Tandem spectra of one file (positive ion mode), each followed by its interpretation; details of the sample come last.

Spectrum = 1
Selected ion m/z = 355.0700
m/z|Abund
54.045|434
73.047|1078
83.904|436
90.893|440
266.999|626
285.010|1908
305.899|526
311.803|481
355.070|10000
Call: Reads as siloxane background ion. A better scan would help confirm this. Retention 22.4 min. CE 23.

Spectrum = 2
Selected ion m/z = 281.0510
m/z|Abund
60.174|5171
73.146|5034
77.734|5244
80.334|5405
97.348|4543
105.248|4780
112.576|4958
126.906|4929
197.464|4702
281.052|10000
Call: Tentative composition C20H10P+. Possibly formed in the source. Much of the strong signal is not assigned to this ion. Retention 22.5 min. CE 23.

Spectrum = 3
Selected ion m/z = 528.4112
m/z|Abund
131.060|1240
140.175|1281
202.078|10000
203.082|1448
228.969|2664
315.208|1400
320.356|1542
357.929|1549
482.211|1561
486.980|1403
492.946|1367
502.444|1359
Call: Tentative composition C26H58NO9+. A better scan would help confirm this. Much of the strong signal is not assigned to this ion. Retention 22.5 min. CE 23.

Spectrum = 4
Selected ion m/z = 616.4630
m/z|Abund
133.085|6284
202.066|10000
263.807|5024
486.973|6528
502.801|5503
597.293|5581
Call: Tentative composition C30H66NO11+. A better scan would help confirm this. Much of the strong signal is not assigned to this ion. Retention 22.6 min. CE 23.

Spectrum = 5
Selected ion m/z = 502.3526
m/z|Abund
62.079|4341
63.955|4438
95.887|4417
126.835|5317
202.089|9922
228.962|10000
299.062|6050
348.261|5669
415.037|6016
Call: Reads as siloxane background ion. A better scan would help confirm this. Retention 22.7 min. CE 23.

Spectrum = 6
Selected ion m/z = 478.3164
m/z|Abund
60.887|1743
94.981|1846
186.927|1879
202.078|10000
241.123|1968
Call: Formula candidates: C27H44NO6+ (score 0.32, explains 53%). Retention 22.8 min. CE 23.

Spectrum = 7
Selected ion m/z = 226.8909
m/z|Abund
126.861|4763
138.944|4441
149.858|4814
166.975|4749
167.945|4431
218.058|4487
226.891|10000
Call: Reads as inorganic or metal-containing ion. Retention 23.0 min. CE 23.

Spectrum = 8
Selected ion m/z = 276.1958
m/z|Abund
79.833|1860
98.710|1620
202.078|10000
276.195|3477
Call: Tentative composition C17H26NO2+. Another ion of the same compound would help confirm this. Much of the strong signal is not assigned to this ion. Retention 23.0 min. CE 23.

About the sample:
Organism: Homo sapiens
Acquired on: Thermo Orbitrap Exploris 240
This injection: strain: HFF-hTERT fibroblasts; material: cultured fibroblast cells; treatment: HCMV infection (TB40/E-GFP); time: 24 hours post infection; sample source: Primary human fibroblast cells (HFF)
Dataset: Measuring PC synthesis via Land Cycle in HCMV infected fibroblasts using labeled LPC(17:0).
